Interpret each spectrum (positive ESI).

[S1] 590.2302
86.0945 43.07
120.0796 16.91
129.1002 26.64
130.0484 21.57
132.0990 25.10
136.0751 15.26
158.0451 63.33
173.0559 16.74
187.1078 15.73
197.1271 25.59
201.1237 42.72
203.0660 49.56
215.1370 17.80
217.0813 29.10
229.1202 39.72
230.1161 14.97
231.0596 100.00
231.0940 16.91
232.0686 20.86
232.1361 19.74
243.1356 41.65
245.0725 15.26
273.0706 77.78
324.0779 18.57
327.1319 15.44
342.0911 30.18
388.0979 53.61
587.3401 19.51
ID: Fragments with one fitting formula: 158.0451 C7H4N5+, 136.0751 C8H10NO+. Possible markers: 136.0751 (tyrosine immonium). tR 3.1 min.

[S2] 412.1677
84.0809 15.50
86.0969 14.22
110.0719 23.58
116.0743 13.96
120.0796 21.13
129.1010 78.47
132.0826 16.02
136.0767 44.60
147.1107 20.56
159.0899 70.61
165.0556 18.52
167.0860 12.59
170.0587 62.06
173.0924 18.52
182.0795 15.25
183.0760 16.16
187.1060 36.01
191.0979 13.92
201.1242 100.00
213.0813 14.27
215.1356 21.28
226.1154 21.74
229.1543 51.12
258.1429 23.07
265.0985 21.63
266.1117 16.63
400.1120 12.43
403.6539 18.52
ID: Fragments with one fitting formula: 84.0809 C5H10N+. Possible markers: 84.0809 (lysine or pipecolate immonium). tR 3.0 min.

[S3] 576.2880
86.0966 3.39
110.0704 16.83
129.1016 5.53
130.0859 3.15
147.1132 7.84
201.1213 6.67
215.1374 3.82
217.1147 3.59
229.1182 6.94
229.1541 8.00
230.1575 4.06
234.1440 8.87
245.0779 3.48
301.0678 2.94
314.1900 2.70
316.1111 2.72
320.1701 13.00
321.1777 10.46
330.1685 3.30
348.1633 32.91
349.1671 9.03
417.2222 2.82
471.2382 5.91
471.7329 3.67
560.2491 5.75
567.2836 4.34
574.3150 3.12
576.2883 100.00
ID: Fragments with one fitting formula: 130.0859 C6H12NO2+, 129.1016 C6H13N2O+, 110.0704 C5H8N3+, 86.0966 C5H12N+. Possible markers: 110.0704 (histidine immonium). tR 3.0 min.

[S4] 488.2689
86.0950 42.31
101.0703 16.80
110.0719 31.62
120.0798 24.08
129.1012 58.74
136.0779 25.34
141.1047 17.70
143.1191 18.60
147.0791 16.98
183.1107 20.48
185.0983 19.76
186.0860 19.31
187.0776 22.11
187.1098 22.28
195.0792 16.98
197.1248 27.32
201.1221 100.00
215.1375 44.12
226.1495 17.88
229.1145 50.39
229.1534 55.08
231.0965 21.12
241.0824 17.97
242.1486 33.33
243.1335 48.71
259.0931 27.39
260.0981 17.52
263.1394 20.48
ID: Best ion formula, uncertain: C21H38N5O8+. This scan alone may not settle the call. tR 3.0 min.
Assigned peaks: 260.0981 C8H14N5O5+ | 243.1335 C11H19N2O4+ | 242.1486 C11H20N3O3+ | 231.0965 C9H15N2O5+ | 229.1534 C11H21N2O3+ | 229.1145 C5H17N4O6+ | 226.1495 C6H20N5O4+ | 215.1375 C10H19N2O3+ | 201.1221 C9H17N2O3+ | 195.0792 C14H11O+ | 187.1098 C11H13N3+• | 186.0860 C7H12N3O3+ | 183.1107 C7H13N5O+• | 147.0791 C10H11O+ | 129.1012 C6H13N2O+ | 120.0798 C8H10N+ | 101.0703 C4H9N2O+

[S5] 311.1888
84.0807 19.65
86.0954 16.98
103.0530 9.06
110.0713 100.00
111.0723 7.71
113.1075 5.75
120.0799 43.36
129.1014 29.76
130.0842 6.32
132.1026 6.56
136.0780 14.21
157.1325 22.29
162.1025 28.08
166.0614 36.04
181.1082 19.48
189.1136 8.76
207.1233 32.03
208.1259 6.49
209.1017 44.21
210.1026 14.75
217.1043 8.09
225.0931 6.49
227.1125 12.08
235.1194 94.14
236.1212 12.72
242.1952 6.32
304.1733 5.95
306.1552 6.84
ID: Fragments with one fitting formula: 162.1025 C9H12N3+, 129.1014 C6H13N2O+, 120.0799 C8H10N+, 113.1075 C6H13N2+, 110.0713 C5H8N3+, 84.0807 C5H10N+. Possible markers: 120.0799 (phenylalanine immonium), 110.0713 (histidine immonium), 84.0807 (lysine or pipecolate immonium). tR 3.1 min.

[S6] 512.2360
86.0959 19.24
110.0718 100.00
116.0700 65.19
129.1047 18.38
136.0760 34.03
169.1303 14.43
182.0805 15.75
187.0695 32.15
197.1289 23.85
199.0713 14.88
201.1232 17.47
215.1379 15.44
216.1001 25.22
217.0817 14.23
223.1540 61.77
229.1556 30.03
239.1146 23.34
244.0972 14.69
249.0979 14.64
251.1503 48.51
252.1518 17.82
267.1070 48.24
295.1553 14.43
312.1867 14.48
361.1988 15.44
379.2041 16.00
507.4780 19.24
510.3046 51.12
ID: Fragments with one fitting formula: 116.0700 C5H10NO2+, 86.0959 C5H12N+. Possible markers: 86.0959 (leucine or isoleucine immonium). tR 3.0 min.

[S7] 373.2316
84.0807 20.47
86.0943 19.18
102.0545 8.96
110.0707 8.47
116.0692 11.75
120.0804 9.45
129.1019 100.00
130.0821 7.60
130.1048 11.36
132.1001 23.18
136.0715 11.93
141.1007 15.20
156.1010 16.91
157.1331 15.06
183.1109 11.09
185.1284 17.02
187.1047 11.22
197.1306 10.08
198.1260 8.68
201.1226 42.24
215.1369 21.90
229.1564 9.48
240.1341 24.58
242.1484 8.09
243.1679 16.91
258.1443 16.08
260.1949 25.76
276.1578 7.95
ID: Fragments with one fitting formula: 157.1331 C8H17N2O+, 156.1010 C8H14NO2+, 129.1019 C6H13N2O+, 120.0804 C8H10N+, 110.0707 C5H8N3+, 102.0545 C4H8NO2+, 84.0807 C5H10N+. Possible markers: 84.0807 (lysine or pipecolate immonium). Tentative formulas, best first: C18H33N2O6+ (score 0.08, explains 43%). tR 3.0 min.

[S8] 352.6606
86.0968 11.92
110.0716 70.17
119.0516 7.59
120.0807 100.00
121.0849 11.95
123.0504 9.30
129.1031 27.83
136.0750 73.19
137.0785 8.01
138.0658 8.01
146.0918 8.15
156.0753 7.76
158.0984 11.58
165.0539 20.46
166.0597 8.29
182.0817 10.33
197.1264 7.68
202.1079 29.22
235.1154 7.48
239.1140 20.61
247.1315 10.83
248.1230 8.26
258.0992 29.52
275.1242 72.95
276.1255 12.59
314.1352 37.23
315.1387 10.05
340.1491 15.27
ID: Fragments with one fitting formula: 146.0918 C5H12N3O2+, 138.0658 C6H8N3O+, 136.0750 C8H10NO+, 120.0807 C8H10N+. Possible markers: 136.0750 (tyrosine immonium), 120.0807 (phenylalanine immonium). tR 3.0 min.

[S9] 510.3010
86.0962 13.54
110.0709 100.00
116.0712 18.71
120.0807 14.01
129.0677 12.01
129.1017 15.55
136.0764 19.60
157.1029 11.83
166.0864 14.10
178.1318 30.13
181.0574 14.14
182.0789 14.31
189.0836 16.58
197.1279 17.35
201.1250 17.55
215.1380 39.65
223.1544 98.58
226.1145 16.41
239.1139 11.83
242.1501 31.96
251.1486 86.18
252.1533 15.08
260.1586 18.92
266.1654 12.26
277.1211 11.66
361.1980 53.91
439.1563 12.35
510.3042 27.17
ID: Likely formula C23H39N7O6 ([M+H]+, ion C23H40N7O6+). tR 3.1 min.
Assigned peaks: 510.3042 C23H40N7O6+ precursor | 361.1980 C17H25N6O3+ | 239.1139 C10H15N4O3+ | 226.1145 C5H16N5O5+ | 223.1544 C11H19N4O+ | 215.1380 C10H19N2O3+ | 201.1250 C12H15N3+• | 197.1279 C10H17N2O2+ | 182.0789 C7H10N4O2+• | 166.0864 C9H12NO2+ | 129.1017 C6H13N2O+ | 120.0807 C8H10N+ | 116.0712 C5H10NO2+ | 110.0709 C5H8N3+ | 86.0962 C5H12N+

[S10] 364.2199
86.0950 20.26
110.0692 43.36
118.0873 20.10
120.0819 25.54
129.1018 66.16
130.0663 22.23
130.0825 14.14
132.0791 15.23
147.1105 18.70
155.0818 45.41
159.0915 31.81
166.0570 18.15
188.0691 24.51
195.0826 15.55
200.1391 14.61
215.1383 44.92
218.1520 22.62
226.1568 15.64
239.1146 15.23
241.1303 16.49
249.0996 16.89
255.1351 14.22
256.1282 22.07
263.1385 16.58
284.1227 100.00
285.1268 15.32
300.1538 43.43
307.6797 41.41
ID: Fragments with one fitting formula: 159.0915 C10H11N2+, 129.1018 C6H13N2O+. Possible markers: 159.0915 (tryptophan immonium). tR 3.1 min.

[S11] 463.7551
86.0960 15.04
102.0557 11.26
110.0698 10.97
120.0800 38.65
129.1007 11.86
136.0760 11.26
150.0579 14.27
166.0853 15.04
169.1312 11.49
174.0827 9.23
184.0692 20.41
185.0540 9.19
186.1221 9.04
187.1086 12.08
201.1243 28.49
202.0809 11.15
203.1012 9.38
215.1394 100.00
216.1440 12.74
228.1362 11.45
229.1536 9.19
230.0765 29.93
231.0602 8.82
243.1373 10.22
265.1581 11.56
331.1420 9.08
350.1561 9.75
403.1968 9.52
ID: Fragments with one fitting formula: 120.0800 C8H10N+, 86.0960 C5H12N+. Possible markers: 120.0800 (phenylalanine immonium), 86.0960 (leucine or isoleucine immonium). tR 3.0 min.

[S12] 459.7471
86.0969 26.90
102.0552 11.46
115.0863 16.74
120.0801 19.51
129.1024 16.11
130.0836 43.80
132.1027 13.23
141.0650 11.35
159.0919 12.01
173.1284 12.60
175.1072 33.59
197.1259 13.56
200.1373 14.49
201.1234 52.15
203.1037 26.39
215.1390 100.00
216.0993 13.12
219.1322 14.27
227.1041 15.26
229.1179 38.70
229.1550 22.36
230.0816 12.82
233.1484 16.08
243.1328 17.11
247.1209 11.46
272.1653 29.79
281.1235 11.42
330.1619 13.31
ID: Fragments with one fitting formula: 173.1284 C8H17N2O2+, 141.0650 C6H9N2O2+, 129.1024 C6H13N2O+, 120.0801 C8H10N+, 115.0863 C5H11N2O+, 102.0552 C4H8NO2+. Possible markers: 120.0801 (phenylalanine immonium). tR 3.1 min.

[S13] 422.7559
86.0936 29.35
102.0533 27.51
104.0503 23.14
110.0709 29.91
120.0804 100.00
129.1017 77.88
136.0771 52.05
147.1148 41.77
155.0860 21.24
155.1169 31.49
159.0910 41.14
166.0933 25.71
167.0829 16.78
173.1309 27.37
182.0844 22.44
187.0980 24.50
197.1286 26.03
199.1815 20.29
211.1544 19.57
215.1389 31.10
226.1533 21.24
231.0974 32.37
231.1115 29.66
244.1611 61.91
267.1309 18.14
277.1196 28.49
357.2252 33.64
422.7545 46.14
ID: Fragments with one fitting formula: 159.0910 C10H11N2+, 155.1169 C8H15N2O+, 129.1017 C6H13N2O+, 120.0804 C8H10N+, 110.0709 C5H8N3+. Possible markers: 159.0910 (tryptophan immonium), 120.0804 (phenylalanine immonium), 110.0709 (histidine immonium). tR 3.0 min.

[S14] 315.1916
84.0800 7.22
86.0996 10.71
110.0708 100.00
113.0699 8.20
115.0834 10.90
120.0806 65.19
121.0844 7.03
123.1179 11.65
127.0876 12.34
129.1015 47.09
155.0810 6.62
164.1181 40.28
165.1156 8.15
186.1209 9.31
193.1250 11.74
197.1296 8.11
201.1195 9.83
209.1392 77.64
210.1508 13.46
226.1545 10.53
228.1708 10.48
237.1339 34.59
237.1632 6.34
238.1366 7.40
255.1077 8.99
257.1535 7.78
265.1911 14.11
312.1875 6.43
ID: Best ion formula, uncertain: C15H27N2O5+. This scan alone may not settle the call. tR 3.1 min.

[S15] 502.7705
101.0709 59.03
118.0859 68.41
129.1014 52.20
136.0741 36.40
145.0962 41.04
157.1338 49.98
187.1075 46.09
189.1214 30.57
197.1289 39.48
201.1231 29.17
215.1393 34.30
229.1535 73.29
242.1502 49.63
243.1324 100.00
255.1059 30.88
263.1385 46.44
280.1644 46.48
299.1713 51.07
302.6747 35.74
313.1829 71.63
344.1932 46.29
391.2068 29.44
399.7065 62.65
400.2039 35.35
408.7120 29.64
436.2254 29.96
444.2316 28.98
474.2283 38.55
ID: Fragments with one fitting formula: 145.0962 C6H13N2O2+, 129.1014 C6H13N2O+, 118.0859 C5H12NO2+, 101.0709 C4H9N2O+. tR 3.0 min.

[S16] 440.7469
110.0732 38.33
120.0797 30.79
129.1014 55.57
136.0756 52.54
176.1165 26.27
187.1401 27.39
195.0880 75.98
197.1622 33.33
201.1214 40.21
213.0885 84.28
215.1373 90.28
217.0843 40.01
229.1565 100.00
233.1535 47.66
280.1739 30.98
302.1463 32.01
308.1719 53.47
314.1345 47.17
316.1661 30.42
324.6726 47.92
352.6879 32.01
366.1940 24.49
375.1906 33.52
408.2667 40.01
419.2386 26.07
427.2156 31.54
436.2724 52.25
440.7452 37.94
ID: Fragments with one fitting formula: 136.0756 C8H10NO+, 129.1014 C6H13N2O+. Possible markers: 136.0756 (tyrosine immonium). tR 3.0 min.

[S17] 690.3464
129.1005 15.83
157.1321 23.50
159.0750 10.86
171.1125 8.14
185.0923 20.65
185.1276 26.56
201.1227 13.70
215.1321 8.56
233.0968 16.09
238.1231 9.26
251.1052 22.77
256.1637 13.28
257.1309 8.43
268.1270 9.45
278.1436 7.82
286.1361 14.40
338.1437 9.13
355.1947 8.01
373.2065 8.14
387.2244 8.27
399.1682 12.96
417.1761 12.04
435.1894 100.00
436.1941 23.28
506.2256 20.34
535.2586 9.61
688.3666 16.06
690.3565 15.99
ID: Fragments with one fitting formula: 171.1125 C8H15N2O2+. tR 3.1 min.

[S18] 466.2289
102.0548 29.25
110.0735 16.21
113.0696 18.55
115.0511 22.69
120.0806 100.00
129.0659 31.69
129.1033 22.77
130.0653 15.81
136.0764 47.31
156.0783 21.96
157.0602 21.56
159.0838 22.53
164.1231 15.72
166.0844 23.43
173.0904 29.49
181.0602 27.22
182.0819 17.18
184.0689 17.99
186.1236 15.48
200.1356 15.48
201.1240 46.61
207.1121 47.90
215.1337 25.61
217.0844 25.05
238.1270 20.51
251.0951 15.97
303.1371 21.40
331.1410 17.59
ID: Best ion formula, uncertain: C21H32N5O7+. This scan alone may not settle the call. tR 3.0 min.
Assigned peaks: 238.1270 C9H20NO6+ | 217.0844 C13H13O3+ | 207.1121 C11H15N2O2+ | 186.1236 C8H16N3O2+ | 181.0602 C8H9N2O3+ | 166.0844 C7H10N4O+• | 157.0602 C6H9N2O3+ | 130.0653 C9H8N+ | 129.0659 C5H9N2O2+ | 120.0806 C8H10N+ | 102.0548 C4H8NO2+
Candidates for C21H31N5O7 [M+H]+, with the chance of each: CC(C)C(NC(=O)C(Cc1ccccc1)NC(=O)C(CO)NC(=O)C(N)CC(N)=O)C(=O)O (in silico), p=0.10 | other, p=0.90

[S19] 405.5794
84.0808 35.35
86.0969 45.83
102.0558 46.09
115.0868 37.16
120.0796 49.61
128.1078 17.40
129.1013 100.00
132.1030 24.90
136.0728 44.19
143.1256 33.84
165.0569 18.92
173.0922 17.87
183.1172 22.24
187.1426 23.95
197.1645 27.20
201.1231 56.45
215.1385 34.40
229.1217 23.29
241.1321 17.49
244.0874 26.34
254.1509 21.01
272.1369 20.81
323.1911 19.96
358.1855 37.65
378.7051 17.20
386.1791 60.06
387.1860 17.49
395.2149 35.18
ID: Fragments with one fitting formula: 84.0808 C5H10N+. Possible markers: 84.0808 (lysine or pipecolate immonium). tR 3.0 min.

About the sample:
Organism: Homo sapiens
Mass spectrometer: maXis
Clinical group: cystic fibrosis
Method: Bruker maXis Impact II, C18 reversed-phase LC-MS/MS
Extract: ethyl acetate and methanol
Material: sputum
Dataset: Longitudinal CF Sputum Samples
